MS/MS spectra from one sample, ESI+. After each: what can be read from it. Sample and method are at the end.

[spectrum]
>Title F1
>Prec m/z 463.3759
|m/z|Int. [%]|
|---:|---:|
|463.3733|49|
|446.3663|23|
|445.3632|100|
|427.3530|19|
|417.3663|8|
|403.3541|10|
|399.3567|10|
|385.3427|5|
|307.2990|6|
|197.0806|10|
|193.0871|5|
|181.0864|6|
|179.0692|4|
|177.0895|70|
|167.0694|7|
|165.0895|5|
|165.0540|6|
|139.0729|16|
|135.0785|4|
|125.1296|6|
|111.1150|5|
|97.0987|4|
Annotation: C29H51O4+; most likely C29H50O4 as [M+H]+. No structure assigned. tR 15.6 min.
Structure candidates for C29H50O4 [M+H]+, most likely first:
- CC1=C(C)C(=O)C2(CCC(C)(O)CCCC(C)CCCC(C)CCCC(C)C)OC2(C)C1=O, p=12%
- Alpha-Tocospiro A, CC(=O)C1(O)C(C)=C(C)C(=O)C12CCC(C)(CCCC(C)CCCC(C)CCCC(C)C)O2, p=11%
- CC1=C(CCC(C)(O)CCCC(C)CCCC(C)CCCC(C)C)C(=O)C2(C)OC2(C)C1=O, p=11%
- CC(=O)C12OC(C)(CCCC(C)CCCC(C)CCCC(C)C)CCC1(O)C(=O)C(C)=C2C, p=5%
- CC1=C2CCC(C)(CCCC(C)CCCC(C)CCCC(C)C)OC23OC3(C)C(C)(O)C1=O, p=3%
- something else, p=58%
Peak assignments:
- 111.1150: C8H15+
- 135.0785: C9H11O+
- 165.0540: C9H9O3+
- 165.0895: C10H13O2+
- 167.0694: C9H11O3+
- 177.0895: C11H13O2+
- 385.3427: C27H45O+ (C2H6O3 lost)
- 403.3541: C27H47O2+ (C2H4O2 lost)
- 427.3530: C29H47O2+ (2 H2O lost)
- 445.3632: C29H49O3+ (H2O lost)
- 463.3733: precursor

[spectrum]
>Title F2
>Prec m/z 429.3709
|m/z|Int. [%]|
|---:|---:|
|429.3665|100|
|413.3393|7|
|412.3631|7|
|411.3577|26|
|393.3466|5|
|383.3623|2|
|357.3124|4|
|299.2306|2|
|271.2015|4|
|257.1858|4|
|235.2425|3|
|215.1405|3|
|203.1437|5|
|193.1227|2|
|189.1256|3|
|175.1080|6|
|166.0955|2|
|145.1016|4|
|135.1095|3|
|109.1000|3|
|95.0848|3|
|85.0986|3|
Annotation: Neutral losses: H2O to 411.3577, 2 H2O to 393.3466. Ranked ion formulas (unconfirmed): C29H49O2+ (score 0.92, explains 48%). Under C29H49O2+: fragment formulas: 413.3393 C28H45O2+, 411.3577 C29H47O+, 393.3466 C29H45+, 383.3623 C28H47+, 357.3124 C25H41O+, 215.1405 C15H19O+, 189.1256 C13H17O+, 109.1000 C8H13+, 95.0848 C7H11+. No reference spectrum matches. tR 15.5 min.

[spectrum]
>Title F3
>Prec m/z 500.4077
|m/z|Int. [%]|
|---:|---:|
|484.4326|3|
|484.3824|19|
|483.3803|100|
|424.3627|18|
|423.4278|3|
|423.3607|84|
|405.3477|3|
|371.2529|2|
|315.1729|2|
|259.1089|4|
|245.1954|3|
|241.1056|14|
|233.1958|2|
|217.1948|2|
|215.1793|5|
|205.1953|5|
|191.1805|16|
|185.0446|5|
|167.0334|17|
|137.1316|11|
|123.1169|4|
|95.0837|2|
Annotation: C32H54NO3+; most likely C32H50O3 as [M+NH4]+. No structure assigned. tR 15.6 min.
Peak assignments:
- 123.1169: C9H15+
- 137.1316: C10H17+
- 423.3607: C30H47O+ (C2H7NO2 lost)
- 483.3803: C32H51O3+ (NH3 lost)

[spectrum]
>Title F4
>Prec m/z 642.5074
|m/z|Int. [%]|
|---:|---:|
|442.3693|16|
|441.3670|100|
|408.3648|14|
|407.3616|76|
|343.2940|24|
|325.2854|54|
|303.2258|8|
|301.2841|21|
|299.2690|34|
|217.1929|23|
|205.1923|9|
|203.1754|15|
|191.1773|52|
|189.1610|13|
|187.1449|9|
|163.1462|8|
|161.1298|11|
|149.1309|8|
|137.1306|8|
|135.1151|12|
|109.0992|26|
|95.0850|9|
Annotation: C40H68NO5+; most likely C40H64O5 as [M+NH4]+. No structure assigned. tR 15.6 min.

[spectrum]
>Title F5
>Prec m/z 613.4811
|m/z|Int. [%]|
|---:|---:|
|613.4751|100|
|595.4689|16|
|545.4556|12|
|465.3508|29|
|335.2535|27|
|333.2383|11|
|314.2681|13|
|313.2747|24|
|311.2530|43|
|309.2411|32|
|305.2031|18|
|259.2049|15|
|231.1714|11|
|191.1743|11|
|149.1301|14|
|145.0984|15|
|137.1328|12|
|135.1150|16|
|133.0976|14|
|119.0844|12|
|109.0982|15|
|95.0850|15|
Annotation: Tentative composition C39H65O5+. tR 15.5 min.

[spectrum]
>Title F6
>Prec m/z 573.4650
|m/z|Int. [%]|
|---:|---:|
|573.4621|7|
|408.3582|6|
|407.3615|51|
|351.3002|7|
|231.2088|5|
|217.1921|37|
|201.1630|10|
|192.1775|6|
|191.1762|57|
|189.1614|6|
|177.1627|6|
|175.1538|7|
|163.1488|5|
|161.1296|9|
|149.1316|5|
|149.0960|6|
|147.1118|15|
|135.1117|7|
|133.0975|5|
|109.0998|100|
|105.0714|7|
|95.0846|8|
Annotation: Small ions: 109.0998 C8H13+, 95.0846 C7H11+. No formula scored well. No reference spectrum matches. tR 15.6 min.

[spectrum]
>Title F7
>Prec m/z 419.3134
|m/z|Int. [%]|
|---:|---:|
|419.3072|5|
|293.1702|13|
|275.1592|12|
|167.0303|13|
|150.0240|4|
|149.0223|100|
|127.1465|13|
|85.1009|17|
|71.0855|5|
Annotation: Likely Diisononyl phthalate, CC(C)CCCCCCOC(=O)c1ccccc1C(=O)OCCCCCCC(C)C or a close isomer (C26H42O4, [M+H]+). Class: Benzene and substituted derivatives. tR 15.6 min.
Structure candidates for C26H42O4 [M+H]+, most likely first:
- Diisononyl phthalate, CC(C)CCCCCCOC(=O)c1ccccc1C(=O)OCCCCCCC(C)C, p=76%
- Bis(3,5,5-trimethylhexyl) phthalate, CC(CCOC(=O)c1ccccc1C(=O)OCCC(C)CC(C)(C)C)CC(C)(C)C, p=8%
- something else, p=16%
Peak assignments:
- 71.0855: C5H11+
- 85.1009: C6H13+
- 127.1465: C9H19+
- 149.0223: C8H5O3+

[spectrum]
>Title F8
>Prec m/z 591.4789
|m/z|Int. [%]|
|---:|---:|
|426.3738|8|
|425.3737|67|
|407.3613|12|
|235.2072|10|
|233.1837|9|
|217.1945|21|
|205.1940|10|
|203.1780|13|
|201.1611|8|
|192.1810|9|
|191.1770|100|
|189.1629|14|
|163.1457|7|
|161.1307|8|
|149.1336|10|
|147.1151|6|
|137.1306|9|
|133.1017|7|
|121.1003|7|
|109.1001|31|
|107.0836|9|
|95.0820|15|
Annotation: Small ions: 137.1306 C10H17+, 109.1001 C8H13+. No formula scored well. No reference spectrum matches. tR 15.5 min.

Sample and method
Sample origin: Euphorbia lagascae
Instrument: maXis
Run details: setting: botanical garden greenhouse; extract: ethyl acetate then acetonitrile; method: LC-MS/MS reverse phase C18, ESI positive, qTOF maXis II; material: whole plant, pooled specimens
Title: Metabolomic profiles of 43 Euphorbia species
